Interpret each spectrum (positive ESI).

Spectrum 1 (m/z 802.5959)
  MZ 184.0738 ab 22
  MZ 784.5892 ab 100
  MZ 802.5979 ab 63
Tentative composition C44H85NO9P+. A better scan would help confirm this. Retention 5.1 min.
Annotated peaks: 184.0738 C5H15NO4P+; 784.5892 C44H83NO8P+ (H2O lost); 802.5979 precursor

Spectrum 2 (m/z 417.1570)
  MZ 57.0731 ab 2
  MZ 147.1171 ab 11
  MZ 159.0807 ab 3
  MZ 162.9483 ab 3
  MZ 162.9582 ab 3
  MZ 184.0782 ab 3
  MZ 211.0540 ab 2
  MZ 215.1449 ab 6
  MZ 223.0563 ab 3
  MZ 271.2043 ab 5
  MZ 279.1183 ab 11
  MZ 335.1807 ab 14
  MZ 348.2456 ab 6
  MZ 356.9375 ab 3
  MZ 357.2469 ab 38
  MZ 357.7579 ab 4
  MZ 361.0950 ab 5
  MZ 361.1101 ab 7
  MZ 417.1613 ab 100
Neutral losses: C4H8 to 361.0950. Small ions: 147.1171 C11H15+. No confident formula. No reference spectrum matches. Retention 5.1 min.

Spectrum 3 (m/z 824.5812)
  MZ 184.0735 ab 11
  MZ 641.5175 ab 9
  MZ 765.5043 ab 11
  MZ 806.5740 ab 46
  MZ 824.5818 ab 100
A weak lead: PC 38:5;O, C46H82NO9P, [M+H]+. Retention 5.0 min.
Annotated peaks: 184.0735 C5H15NO4P+; 641.5175 C41H69O5+; 765.5043 C43H74O9P+ (C3H9N lost); 806.5740 C46H81NO8P+ (H2O lost); 824.5818 precursor

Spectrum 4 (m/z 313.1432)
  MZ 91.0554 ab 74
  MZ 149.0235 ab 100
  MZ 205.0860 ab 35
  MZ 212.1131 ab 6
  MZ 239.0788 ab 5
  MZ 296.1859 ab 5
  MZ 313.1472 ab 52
Formula candidates: C19H21O4+ 0.88. The first would be C19H20O4 as [M+H]+. If C19H21O4+: fragments: 205.0860 C12H13O3+, 149.0235 C8H5O3+, 91.0554 C7H7+. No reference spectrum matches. Retention 5.0 min.

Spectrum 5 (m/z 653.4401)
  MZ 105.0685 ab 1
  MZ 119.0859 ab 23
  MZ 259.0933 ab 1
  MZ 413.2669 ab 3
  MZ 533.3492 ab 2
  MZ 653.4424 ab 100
Tentative composition C40H61O7+. Another ion of the same compound would help confirm this. Retention 5.4 min.
Annotated peaks: 119.0859 C9H11+; 533.3492 C31H49O7+; 653.4424 precursor

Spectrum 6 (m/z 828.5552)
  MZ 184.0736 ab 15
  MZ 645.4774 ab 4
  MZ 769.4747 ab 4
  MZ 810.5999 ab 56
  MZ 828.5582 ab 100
Tentative composition C48H79NO8P+. Retention 5.4 min.

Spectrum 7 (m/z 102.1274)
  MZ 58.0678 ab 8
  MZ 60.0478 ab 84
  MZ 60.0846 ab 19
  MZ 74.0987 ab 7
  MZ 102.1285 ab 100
Tentative composition C6H16N+. Much of the strong signal is not assigned to this ion. Retention 5.0 min.

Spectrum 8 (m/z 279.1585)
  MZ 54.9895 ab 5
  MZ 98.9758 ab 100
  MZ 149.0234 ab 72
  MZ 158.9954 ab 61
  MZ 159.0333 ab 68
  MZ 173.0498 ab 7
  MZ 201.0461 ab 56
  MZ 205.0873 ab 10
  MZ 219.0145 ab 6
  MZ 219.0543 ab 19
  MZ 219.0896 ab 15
Probably not a sample metabolite as such: calcium adduct ion, CaC10H27N2O4+. Retention 4.9 min.

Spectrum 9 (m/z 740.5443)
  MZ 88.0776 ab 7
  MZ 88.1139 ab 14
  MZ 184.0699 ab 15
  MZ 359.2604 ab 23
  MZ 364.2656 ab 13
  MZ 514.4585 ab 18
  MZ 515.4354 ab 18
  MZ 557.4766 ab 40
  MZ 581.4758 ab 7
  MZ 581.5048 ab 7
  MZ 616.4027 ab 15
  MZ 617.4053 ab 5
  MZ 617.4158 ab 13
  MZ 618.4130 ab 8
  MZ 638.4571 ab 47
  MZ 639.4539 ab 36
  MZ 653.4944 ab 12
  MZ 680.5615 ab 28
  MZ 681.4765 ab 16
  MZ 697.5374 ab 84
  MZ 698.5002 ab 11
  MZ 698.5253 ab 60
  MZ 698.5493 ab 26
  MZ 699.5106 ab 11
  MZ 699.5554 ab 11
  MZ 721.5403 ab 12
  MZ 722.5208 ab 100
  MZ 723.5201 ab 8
Neutral losses: C3H6 to 698.5002, HNCO to 697.5374. No confident formula. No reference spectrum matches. Retention 5.1 min.

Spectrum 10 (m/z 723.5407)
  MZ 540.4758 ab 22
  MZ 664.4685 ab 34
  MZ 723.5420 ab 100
A weak lead: SM 34:2;O2, C39H77N2O6P, [M+Na]+. Retention 5.2 min.
Annotated peaks: 664.4685 C36H68NNaO6P+ (C3H9N lost); 723.5420 precursor

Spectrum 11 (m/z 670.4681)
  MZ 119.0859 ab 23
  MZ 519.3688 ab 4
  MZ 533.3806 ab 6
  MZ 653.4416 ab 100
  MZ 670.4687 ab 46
C40H64NO7+; most likely C40H60O7 as [M+NH4]+. No structure assigned. Retention 5.3 min.
Annotated peaks: 119.0859 C9H11+; 519.3688 C31H51O6+; 653.4416 C40H61O7+ (NH3 lost); 670.4687 precursor
Ranked candidates for C40H60O7 [M+NH4]+: CCCCCCCCCCCCCCCCCC(=O)OCC(O)C1OC(c2ccc(C)cc2)OC2COC(c3ccc(C)cc3)OC21 (30%); CCCCCCCCCCCCCCCCCC(=O)OCC(O)C1OC(c2ccc(C)c(C)c2)OC2COC(c3ccccc3)OC21 (in silico) (3%); CCCCCCCCCCCCCCCC(=O)OCC(O)C1OC(c2ccc(CC)cc2)OC2COC(c3ccc(CC)cc3)OC21 (in silico) (3%); none of these (64%)

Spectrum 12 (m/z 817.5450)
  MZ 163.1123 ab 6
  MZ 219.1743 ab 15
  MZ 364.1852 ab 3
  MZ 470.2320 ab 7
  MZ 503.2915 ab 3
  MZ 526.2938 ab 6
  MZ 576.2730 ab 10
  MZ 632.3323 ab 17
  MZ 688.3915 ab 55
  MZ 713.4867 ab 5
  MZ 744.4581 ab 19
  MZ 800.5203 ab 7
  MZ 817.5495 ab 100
Tentative composition C48H73N4O7+. A better scan would help confirm this. Retention 5.0 min.
Annotated peaks: 163.1123 C11H15O+; 219.1743 C15H23O+; 503.2915 C31H39N2O4+; 576.2730 C32H38N3O7+; 632.3323 C36H46N3O7+; 744.4581 C44H62N3O7+ (C4H11N lost); 800.5203 C48H70N3O7+ (NH3 lost); 817.5495 precursor

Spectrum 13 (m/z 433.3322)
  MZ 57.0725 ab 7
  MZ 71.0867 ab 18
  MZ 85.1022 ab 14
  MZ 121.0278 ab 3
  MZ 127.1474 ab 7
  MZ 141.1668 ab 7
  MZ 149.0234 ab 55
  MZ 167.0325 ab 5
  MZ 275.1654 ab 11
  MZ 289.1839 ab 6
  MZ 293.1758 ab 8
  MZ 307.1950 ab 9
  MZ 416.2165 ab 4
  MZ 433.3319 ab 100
C27H45O4+; most likely C27H44O4 as [M+H]+. No structure assigned. Class: Benzene and substituted derivatives. A better scan would help confirm this. Retention 5.0 min.
Annotated peaks: 85.1022 C6H13+; 121.0278 C7H5O2+; 149.0234 C8H5O3+; 275.1654 C17H23O3+; 293.1758 C17H25O4+; 433.3319 precursor
Ranked candidates for C27H44O4 [M+H]+: 2-O-decyl 1-O-nonyl benzene-1,2-dicarboxylate, CCCCCCCCCCOC(=O)c1ccccc1C(=O)OCCCCCCCCC (13%); none of these (87%)

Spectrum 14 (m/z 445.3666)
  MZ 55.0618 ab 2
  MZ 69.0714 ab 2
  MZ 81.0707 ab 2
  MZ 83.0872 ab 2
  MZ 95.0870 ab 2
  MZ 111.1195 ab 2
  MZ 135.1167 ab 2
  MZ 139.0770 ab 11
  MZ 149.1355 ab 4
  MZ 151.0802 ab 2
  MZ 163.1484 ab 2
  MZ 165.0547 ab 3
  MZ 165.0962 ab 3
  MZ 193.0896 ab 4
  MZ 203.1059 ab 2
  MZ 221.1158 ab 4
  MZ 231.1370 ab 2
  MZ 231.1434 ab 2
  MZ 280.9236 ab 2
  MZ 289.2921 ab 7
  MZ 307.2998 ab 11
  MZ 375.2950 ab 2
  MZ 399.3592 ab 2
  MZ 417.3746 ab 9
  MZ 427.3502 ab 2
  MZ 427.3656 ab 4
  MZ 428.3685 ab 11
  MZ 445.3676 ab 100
Tentative composition C29H49O3+. A better scan would help confirm this. Retention 5.0 min.

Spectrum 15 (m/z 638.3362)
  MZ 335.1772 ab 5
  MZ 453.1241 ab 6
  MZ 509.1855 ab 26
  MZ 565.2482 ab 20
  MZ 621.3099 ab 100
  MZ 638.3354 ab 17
Tentative composition C33H54NO7P2+. Retention 4.9 min.
Annotated peaks: 453.1241 C21H27O7P2+; 509.1855 C25H35O7P2+; 565.2482 C29H43O7P2+ (C4H11N lost); 621.3099 C33H51O7P2+ (NH3 lost); 638.3354 precursor
Ranked candidates for C33H50O7P2 [M+NH4]+: CC(C)(C)c1ccc(OP2OCC3(CO2)COP(=O)(Oc2ccc(C(C)(C)C)cc2C(C)(C)C)OC3)c(C(C)(C)C)c1 (39%); none of these (61%)

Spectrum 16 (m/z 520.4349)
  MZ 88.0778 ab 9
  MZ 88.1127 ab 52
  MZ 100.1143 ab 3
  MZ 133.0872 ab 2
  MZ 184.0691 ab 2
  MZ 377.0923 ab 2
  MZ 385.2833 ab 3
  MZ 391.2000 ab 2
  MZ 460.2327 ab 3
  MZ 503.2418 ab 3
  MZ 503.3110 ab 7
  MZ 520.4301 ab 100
Small ions: 88.1127 C5H14N+. Formula candidates: C32H58NO4+ 0.18. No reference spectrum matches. Retention 5.0 min.

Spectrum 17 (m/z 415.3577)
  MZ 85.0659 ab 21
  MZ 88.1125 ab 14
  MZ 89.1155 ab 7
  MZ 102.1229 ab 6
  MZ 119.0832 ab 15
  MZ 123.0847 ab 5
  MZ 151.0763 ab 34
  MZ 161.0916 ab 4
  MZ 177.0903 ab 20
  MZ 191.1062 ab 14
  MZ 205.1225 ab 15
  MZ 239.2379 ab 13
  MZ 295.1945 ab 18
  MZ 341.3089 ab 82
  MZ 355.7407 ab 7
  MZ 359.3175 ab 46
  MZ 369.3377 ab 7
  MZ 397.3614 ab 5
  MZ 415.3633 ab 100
Small ions: 161.0916 C6H13N2O3+, 88.1125 C5H14N+, 85.0659 C5H9O+. No confident formula. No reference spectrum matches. Retention 5.0 min.

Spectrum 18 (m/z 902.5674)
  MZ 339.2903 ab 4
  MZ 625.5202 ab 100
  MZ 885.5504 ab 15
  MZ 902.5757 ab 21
A weak lead: PI 38:6, C47H79O13P, [M+NH4]+. What was isolated is the M+2 isotope of that ion. Retention 5.3 min.

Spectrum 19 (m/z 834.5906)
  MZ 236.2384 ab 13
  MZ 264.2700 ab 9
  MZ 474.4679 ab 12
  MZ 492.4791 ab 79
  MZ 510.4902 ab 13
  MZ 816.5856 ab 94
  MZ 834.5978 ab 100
A weak lead: Hex2Cer 32:1;O2, C44H83NO13, [M+H]+. Retention 5.1 min.
Annotated peaks: 236.2384 C16H30N+; 264.2700 C18H34N+; 474.4679 C32H60NO+; 492.4791 C32H62NO2+; 510.4902 C32H64NO3+; 816.5856 C44H82NO12+ (H2O lost); 834.5978 precursor

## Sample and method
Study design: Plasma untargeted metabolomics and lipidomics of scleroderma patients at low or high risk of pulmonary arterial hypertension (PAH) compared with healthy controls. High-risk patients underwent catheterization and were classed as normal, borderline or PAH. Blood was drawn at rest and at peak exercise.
This injection: method: reversed-phase LC-MS, positive mode, QTOF; run type: pooled QC
Study: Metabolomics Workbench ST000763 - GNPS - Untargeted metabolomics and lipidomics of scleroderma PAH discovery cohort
